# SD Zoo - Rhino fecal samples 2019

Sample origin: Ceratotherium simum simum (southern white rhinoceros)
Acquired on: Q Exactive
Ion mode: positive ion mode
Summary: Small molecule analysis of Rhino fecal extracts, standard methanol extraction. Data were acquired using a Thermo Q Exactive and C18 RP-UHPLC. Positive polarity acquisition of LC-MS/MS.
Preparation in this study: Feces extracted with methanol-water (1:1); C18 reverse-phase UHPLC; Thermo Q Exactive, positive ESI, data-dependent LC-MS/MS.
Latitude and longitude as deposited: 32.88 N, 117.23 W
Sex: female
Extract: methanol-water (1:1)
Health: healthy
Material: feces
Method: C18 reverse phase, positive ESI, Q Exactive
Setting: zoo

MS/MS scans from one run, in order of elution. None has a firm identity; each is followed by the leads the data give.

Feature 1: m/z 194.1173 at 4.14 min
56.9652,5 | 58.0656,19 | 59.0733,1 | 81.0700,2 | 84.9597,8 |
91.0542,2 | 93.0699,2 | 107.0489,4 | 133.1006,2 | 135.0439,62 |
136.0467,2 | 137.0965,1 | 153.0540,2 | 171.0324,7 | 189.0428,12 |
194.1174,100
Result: [M]+ of C11H16NO2; best candidate, uncertain: (4-carboxyphenyl)methyl-trimethylazanium, C[N+](C)(C)Cc1ccc(C(=O)O)cc1. Estimated probability 0.54.
Peak formulas, by exact mass: 58.0656 C3H8N+; 107.0489 C7H7O+ (loss of C4H9NO); 135.0439 C8H7O2+ (loss of C3H9N); 194.1174 precursor
Candidates for C11H16NO2 [M]+, with the chance of each: (4-carboxyphenyl)methyl-trimethylazanium, C[N+](C)(C)Cc1ccc(C(=O)O)cc1, p=54%; (3-carboxyphenyl)methyl-trimethylazanium, C[N+](C)(C)Cc1cccc(C(=O)O)c1, p=6%; something else, p=40%

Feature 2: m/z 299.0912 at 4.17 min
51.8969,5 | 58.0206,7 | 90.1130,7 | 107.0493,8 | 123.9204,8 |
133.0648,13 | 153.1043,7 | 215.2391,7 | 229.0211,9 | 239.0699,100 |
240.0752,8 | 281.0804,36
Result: Likely formula C17H14O5 ([M+H]+, ion C17H15O5+). Estimated probability 0.87.
Peak formulas, by exact mass: 107.0493 C7H7O+; 133.0648 C9H9O+; 239.0699 C15H11O3+ (loss of C2H4O2); 281.0804 C17H13O4+ (loss of H2O)
Candidates for C17H14O5 [M+H]+, with the chance of each: 3-(1,8-dihydroxy-9-oxo-10H-anthracen-2-yl)propanoic acid, O=C(O)CCc1ccc2c(c1O)C(=O)c1c(O)cccc1C2, p=12%; something else, p=88%

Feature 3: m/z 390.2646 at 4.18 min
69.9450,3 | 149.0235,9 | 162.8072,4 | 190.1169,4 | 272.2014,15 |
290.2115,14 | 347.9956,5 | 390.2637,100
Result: The ion is C23H36NO4+. A better scan would help confirm this. Estimated probability 0.96.
Peak formulas, by exact mass: 149.0235 C8H5O3+; 272.2014 C18H26NO+; 290.2115 C18H28NO2+; 390.2637 precursor

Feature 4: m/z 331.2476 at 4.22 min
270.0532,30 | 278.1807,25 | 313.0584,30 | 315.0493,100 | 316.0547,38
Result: Best ion formula, uncertain: C18H35O5+. This ion alone may not settle the call.

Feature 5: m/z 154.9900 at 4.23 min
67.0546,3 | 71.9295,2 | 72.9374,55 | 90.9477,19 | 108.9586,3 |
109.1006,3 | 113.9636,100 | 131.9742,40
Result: Reads as inorganic or metal-containing ion. Estimated probability 0.80.

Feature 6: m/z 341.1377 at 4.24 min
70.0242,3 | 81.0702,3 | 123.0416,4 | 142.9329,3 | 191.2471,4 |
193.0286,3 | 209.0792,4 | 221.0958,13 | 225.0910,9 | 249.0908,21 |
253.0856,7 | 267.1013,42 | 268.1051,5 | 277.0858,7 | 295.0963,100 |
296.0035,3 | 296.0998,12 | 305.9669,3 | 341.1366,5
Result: Likely formula C20H20O5 ([M+H]+, ion C20H21O5+). Estimated probability 0.85.
Peak formulas, by exact mass: 221.0958 C16H13O+; 225.0910 C15H13O2+; 249.0908 C17H13O2+ (loss of C3H8O3); 253.0856 C16H13O3+ (loss of C4H8O2); 267.1013 C17H15O3+ (loss of C3H6O2); 277.0858 C18H13O3+ (loss of C2H8O2); 295.0963 C18H15O4+ (loss of C2H6O); 341.1366 precursor
Candidates for C20H20O5 [M+H]+, with the chance of each: CCOC1(C)c2ccc3c(c2CCC1O)C(=O)C(=O)c1c(C)coc1-3, p=10%; CCOC(=O)C1C(C)COC12OC(=O)c1c2ccc2c(C)cccc12, p=5%; 3-[6-(3-ethoxy-3-oxopropyl)dibenzofuran-4-yl]propanoic acid, CCOC(=O)CCc1cccc2c1oc1c(CCC(=O)O)cccc12, p=4%; something else, p=81%

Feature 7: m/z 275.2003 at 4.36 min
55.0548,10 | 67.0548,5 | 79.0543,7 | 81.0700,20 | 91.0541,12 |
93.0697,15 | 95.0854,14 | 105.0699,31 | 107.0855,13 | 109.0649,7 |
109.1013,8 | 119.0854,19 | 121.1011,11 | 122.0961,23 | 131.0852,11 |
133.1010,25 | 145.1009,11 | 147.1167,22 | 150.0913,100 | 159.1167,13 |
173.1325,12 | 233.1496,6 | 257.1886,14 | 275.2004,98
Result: The ion is C18H27O2+. Estimated probability 1.00.
Peak formulas, by exact mass: 55.0548 C4H7+; 67.0548 C5H7+; 79.0543 C6H7+; 81.0700 C6H9+; 91.0541 C7H7+; 93.0697 C7H9+; 95.0854 C7H11+; 105.0699 C8H9+; 107.0855 C8H11+; 109.0649 C7H9O+; 109.1013 C8H13+; 119.0854 C9H11+; 121.1011 C9H13+; 131.0852 C10H11+; 133.1010 C10H13+; 145.1009 C11H13+; 147.1167 C11H15+; 159.1167 C12H15+; 173.1325 C13H17+; 275.2004 precursor

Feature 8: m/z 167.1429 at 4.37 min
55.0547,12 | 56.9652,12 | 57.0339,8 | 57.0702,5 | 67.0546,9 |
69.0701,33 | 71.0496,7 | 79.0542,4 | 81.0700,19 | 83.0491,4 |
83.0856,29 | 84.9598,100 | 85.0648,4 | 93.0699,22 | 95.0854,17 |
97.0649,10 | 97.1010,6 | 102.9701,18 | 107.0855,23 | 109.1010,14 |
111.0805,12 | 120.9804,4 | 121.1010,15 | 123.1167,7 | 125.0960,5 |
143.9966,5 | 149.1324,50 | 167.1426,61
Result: The ion is C11H19O+. Estimated probability 1.00.
Peak formulas, by exact mass: 55.0547 C4H7+; 57.0339 C3H5O+; 57.0702 C4H9+; 67.0546 C5H7+; 69.0701 C5H9+ (loss of C6H10O); 71.0496 C4H7O+ (loss of C7H12); 81.0700 C6H9+ (loss of C5H10O); 83.0491 C5H7O+ (loss of C6H12); 83.0856 C6H11+ (loss of C5H8O); 93.0699 C7H9+ (loss of C4H10O); 95.0854 C7H11+ (loss of C4H8O); 97.0649 C6H9O+ (loss of C5H10); 97.1010 C7H13+ (loss of C4H6O); 107.0855 C8H11+ (loss of C3H8O); 109.1010 C8H13+ (loss of C3H6O); 111.0805 C7H11O+ (loss of C4H8); 121.1010 C9H13+ (loss of C2H6O); 123.1167 C9H15+ (loss of C2H4O); 125.0960 C8H13O+ (loss of C3H6); 149.1324 C11H17+ (loss of H2O); 167.1426 precursor
